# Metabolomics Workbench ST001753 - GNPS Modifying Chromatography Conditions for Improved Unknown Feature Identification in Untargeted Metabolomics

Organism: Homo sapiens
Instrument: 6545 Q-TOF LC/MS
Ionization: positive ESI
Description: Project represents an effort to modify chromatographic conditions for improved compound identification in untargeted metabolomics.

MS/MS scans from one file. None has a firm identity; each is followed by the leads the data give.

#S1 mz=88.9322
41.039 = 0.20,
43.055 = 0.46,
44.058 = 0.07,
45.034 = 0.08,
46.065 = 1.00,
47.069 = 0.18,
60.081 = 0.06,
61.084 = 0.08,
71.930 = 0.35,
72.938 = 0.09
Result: Reads as iron adduct ion (FeHO2+).

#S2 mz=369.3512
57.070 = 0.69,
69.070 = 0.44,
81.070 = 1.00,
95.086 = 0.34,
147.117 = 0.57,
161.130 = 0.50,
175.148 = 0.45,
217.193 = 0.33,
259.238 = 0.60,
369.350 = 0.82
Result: Tentative composition C27H45+. The call may need more than this one scan.

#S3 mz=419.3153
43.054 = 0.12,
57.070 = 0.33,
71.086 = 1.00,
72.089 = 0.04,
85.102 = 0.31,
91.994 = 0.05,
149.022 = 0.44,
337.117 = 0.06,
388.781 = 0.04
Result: Tentative composition C26H43O4+. The call may need more than this one scan.
Peak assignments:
  149.022: C8H5O3+
  85.102: C6H13+
  71.086: C5H11+
  57.070: C4H9+
  43.054: C3H7+

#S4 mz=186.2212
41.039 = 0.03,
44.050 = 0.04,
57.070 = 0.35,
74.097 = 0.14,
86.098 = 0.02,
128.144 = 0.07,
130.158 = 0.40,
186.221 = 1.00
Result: Ion formula C12H28N+; adduct and structure open. Likely class: Organonitrogen compounds.
Peak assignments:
  186.221: C12H28N+ (precursor)
  128.144: C8H18N+
  74.097: C4H12N+
  57.070: C4H9+
  44.050: C2H6N+
  41.039: C3H5+

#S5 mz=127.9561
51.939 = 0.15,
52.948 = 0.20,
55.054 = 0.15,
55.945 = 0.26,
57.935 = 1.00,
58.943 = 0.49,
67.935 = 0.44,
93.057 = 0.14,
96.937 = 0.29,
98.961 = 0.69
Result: Likely inorganic or metal-containing ion.

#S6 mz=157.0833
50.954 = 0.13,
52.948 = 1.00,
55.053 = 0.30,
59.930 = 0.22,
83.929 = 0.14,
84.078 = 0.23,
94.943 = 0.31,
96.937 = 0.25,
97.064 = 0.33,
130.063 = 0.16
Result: Low-mass fragments fit 55.053 C4H7+. No formula scored well. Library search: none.

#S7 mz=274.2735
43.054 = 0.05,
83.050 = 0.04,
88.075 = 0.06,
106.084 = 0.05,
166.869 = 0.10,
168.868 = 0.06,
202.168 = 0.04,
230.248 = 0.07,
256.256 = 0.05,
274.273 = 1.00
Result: Ion formula C16H36NO2+; adduct and structure open.

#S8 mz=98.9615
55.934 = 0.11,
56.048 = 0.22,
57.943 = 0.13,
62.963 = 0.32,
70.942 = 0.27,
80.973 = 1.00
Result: Likely inorganic or metal-containing ion.

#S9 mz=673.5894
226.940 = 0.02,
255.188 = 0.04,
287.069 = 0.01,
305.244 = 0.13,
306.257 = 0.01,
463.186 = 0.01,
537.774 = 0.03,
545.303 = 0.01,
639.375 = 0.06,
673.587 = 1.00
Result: A weak lead: CE 18:1, C45H78O2, [M+Na]+.

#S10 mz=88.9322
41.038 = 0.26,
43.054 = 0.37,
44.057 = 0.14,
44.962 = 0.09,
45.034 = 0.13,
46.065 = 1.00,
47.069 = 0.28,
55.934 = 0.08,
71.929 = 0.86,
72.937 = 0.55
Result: Reads as iron adduct ion (FeHO2+).

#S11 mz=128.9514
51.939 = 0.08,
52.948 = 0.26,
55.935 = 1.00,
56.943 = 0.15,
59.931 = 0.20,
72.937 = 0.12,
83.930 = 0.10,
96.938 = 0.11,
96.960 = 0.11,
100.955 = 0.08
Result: Likely inorganic or metal-containing ion.

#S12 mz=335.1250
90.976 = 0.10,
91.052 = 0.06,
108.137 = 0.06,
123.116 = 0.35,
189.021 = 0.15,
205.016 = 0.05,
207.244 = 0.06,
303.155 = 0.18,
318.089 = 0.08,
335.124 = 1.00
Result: Tentatively Benzyl butyl phthalate, CCCCOC(=O)c1ccccc1C(=O)OCc1ccccc1 or a related isomer (C19H20O4, [M+Na]+).

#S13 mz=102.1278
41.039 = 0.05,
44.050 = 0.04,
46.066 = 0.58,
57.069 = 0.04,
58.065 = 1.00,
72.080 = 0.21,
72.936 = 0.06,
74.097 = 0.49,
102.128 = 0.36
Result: Likely Triethylamine, CCN(CC)CC (C6H15N, [M+H]+). Likely class: Organonitrogen compounds.
Possible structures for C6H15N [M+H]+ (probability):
  0.80 Triethylamine, CCN(CC)CC
  0.20 other
Peak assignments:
  102.128: C6H16N+ (precursor)
  74.097: C4H12N+
  72.080: C4H10N+
  58.065: C3H8N+
  57.069: C4H9+
  46.066: C2H8N+
  44.050: C2H6N+
  41.039: C3H5+

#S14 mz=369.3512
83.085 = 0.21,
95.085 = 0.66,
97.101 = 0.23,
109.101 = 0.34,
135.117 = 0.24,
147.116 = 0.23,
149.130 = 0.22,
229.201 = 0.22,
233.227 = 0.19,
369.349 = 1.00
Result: Low-mass fragments fit 147.116 C11H15+, 135.117 C10H15+, 109.101 C8H13+, 97.101 C7H13+, 95.085 C7H11+, 83.085 C6H11+. No formula scored well. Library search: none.

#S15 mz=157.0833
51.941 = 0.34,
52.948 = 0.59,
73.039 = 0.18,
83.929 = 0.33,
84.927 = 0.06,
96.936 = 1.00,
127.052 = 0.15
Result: Likely inorganic or metal-containing ion.
